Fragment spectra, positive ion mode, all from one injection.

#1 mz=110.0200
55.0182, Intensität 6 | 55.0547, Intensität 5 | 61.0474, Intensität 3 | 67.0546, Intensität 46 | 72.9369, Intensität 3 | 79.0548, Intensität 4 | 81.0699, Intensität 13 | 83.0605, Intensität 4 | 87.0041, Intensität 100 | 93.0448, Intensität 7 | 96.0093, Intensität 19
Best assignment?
Likely magnesium adduct ion: MgC2H4N3O+. This scan alone may not settle the call. Elutes at 3.5 min.

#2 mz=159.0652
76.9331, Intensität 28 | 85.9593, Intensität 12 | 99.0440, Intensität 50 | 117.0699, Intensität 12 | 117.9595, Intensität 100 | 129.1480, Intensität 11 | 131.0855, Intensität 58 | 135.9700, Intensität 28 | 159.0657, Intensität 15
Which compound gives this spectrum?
Tentative composition C7H11O4+. This scan alone may not settle the call. Elutes at 3.5 min.

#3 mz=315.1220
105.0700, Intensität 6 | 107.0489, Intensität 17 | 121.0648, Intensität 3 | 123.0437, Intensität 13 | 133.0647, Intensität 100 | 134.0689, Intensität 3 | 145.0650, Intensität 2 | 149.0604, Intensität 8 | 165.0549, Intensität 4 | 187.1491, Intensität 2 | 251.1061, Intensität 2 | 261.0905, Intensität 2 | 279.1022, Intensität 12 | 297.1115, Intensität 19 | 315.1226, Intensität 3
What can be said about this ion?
Tentatively 6-Hydroxyenterolactone, O=C1OCC(Cc2cccc(O)c2)C1Cc1cc(O)ccc1O or a related isomer (C18H18O5, [M+H]+). Class: Furanoid lignans. Elutes at 3.6 min.
Assigned peaks: m/z 315.1226 precursor | m/z 297.1115 C18H17O4+ (loss of H2O) | m/z 279.1022 C18H15O3+ (loss of 2 H2O) | m/z 149.0604 C9H9O2+ | m/z 133.0647 C9H9O+ | m/z 123.0437 C7H7O2+ | m/z 107.0489 C7H7O+ | m/z 105.0700 C8H9+
Possible structures for C18H18O5 [M+H]+ (probability): 5-Hydroxyenterolactone, O=C1OCC(Cc2cccc(O)c2)C1Cc1cc(O)cc(O)c1 26% | 4'-Hydroxyenterolactone, O=C1OCC(Cc2ccc(O)c(O)c2)C1Cc1cccc(O)c1 10% | 4-Hydroxyenterolactone, O=C1OCC(Cc2cccc(O)c2)C1Cc1ccc(O)c(O)c1 8% | 6'-Hydroxyenterolactone, O=C1OCC(Cc2cc(O)ccc2O)C1Cc1cccc(O)c1 4% | 6-Hydroxyenterolactone, O=C1OCC(Cc2cccc(O)c2)C1Cc1cc(O)ccc1O 4% | none of these 48%

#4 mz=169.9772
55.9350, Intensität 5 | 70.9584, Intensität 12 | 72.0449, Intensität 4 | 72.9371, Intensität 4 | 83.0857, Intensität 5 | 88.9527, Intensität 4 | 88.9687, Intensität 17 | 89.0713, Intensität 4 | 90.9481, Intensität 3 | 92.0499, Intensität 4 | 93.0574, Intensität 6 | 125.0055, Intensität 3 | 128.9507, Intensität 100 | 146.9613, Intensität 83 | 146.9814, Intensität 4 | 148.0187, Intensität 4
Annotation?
Likely inorganic or metal-containing ion. Elutes at 3.6 min.

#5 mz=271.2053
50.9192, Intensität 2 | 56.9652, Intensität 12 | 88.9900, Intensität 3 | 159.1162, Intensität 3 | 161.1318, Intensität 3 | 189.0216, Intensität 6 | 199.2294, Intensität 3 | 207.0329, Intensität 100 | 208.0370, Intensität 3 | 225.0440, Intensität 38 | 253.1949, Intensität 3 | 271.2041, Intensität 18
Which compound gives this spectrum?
Likely siloxane background ion. Elutes at 3.6 min.

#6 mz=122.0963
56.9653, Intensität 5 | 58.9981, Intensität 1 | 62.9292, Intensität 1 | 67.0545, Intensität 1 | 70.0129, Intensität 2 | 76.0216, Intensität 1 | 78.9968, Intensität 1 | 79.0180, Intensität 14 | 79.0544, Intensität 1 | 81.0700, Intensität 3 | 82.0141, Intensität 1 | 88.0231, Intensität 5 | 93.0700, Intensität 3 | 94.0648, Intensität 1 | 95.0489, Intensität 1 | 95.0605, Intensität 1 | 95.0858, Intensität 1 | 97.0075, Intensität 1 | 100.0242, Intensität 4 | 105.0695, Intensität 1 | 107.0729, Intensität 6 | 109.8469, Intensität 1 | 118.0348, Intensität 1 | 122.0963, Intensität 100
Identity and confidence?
C8H12N+; most likely C8H11N as [M+H]+. No structure assigned. Elutes at 3.6 min.

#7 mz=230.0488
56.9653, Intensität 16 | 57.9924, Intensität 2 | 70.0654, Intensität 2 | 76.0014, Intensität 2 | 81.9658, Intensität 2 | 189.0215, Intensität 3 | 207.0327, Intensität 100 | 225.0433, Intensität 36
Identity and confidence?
Likely siloxane background ion. Elutes at 3.7 min.

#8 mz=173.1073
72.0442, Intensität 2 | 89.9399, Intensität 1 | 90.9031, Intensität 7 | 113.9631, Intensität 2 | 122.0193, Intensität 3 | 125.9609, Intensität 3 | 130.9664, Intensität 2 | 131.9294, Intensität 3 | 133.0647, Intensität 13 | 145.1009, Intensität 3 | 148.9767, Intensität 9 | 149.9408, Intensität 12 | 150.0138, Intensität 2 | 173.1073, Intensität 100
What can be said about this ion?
Likely inorganic or metal-containing ion. This scan alone may not settle the call. Elutes at 3.7 min.

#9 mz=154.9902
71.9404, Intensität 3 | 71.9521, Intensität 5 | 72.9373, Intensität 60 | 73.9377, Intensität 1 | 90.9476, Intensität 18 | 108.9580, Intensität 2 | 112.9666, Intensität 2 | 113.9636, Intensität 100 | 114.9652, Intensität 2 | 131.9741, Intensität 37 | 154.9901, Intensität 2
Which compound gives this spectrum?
Likely inorganic or metal-containing ion. Elutes at 3.7 min.

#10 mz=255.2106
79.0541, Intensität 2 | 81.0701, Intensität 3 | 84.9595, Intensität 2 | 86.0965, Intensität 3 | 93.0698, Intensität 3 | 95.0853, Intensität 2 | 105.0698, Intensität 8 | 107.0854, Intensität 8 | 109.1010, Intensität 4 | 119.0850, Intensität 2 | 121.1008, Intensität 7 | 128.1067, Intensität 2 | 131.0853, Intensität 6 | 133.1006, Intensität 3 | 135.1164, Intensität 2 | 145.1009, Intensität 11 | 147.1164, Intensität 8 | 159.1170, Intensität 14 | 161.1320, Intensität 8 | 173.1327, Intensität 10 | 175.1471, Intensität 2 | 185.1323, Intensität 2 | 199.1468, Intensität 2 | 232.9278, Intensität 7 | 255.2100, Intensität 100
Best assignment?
Precursor loses C4H8 to 199.1468. Small ions: 173.1327 C13H17+, 161.1320 C12H17+, 159.1170 C12H15+, 147.1164 C11H15+, 145.1009 C11H13+, 135.1164 C10H15+, 133.1006 C10H13+, 131.0853 C10H11+, 121.1008 C9H13+, 119.0850 C9H11+, 109.1010 C8H13+, 107.0854 C8H11+, 105.0698 C8H9+, 95.0853 C7H11+, 93.0698 C7H9+, 81.0701 C6H9+, 79.0541 C6H7+. Elutes at 3.7 min.

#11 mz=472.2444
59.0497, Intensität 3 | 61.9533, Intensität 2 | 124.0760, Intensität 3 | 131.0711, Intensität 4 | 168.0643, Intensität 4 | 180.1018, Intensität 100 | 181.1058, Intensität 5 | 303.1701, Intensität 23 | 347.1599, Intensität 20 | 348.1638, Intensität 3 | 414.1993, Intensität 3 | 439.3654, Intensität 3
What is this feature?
Candidate ion formulas, none certain: C25H34N3O6+ 0.24. Elutes at 3.8 min.

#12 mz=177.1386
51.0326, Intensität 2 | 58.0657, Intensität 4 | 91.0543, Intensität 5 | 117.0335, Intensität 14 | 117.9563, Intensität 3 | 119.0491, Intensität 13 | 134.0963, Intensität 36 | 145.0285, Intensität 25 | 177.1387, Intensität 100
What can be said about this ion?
Composition C11H17N2+; not identified further. Elutes at 3.8 min.

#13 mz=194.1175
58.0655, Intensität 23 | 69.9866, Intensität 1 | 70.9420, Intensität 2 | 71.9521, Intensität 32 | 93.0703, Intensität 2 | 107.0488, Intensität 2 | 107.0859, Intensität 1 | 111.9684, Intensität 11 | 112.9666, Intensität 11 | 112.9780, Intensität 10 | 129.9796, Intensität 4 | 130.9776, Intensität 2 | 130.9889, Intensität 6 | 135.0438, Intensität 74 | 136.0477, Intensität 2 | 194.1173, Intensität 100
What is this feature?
C11H16NO2+; most likely C11H16NO2 as [M]+. No structure assigned. Elutes at 3.8 min.
Assigned peaks: m/z 194.1173 precursor | m/z 135.0438 C8H7O2+ (loss of C3H9N) | m/z 58.0655 C3H8N+
Possible structures for C11H16NO2 [M]+ (probability): (4-carboxyphenyl)methyl-trimethylazanium, C[N+](C)(C)Cc1ccc(C(=O)O)cc1 48% | (3-carboxyphenyl)methyl-trimethylazanium, C[N+](C)(C)Cc1cccc(C(=O)O)c1 3% | none of these 49%

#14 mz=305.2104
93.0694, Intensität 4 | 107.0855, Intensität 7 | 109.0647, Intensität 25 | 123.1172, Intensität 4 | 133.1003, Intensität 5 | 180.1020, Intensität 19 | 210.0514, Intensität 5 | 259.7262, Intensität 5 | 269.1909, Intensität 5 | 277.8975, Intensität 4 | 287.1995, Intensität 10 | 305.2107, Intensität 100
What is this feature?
C19H29O3+; most likely C19H28O3 as [M+H]+. No structure assigned. This scan alone may not settle the call. Elutes at 3.9 min.
Assigned peaks: m/z 305.2107 precursor | m/z 287.1995 C19H27O2+ (loss of H2O) | m/z 133.1003 C10H13+ | m/z 123.1172 C9H15+ | m/z 109.0647 C7H9O+ | m/z 107.0855 C8H11+ | m/z 93.0694 C7H9+
Possible structures for C19H28O3 [M+H]+ (probability): 14 alpha-hydroxytestosterone, CC12CCC(=O)C=C1CCC1C2CCC2(C)C(O)CCC12O 26% | 16beta,17beta-Dihydroxy-16-methylestr-4-en-3-one, CC1(O)CC2C3CCC4=CC(=O)CCC4C3CCC2(C)C1O 7% | none of these 67%

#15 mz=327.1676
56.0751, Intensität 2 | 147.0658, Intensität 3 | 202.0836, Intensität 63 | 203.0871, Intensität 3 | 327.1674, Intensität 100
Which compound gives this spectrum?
C17H24N2NaO3+; most likely C17H24N2O3 as [M+Na]+. No structure assigned. This scan alone may not settle the call. Elutes at 3.9 min.
Assigned peaks: m/z 327.1674 precursor | m/z 202.0836 C10H13NNaO2+

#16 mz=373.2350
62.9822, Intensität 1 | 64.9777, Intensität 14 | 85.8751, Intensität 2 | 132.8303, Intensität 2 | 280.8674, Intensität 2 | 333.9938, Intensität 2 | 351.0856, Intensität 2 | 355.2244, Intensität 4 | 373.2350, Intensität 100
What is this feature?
Composition C21H34NaO4+; not identified further. This scan alone may not settle the call. Elutes at 4.0 min.

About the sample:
Source: Rattus
Mass spectrometer: Q Exactive
Preparation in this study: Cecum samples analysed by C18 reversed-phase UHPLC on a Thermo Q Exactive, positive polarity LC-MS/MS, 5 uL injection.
Material: cecum
Method: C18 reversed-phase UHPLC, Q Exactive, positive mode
Data set: SEED - Rat Cecum
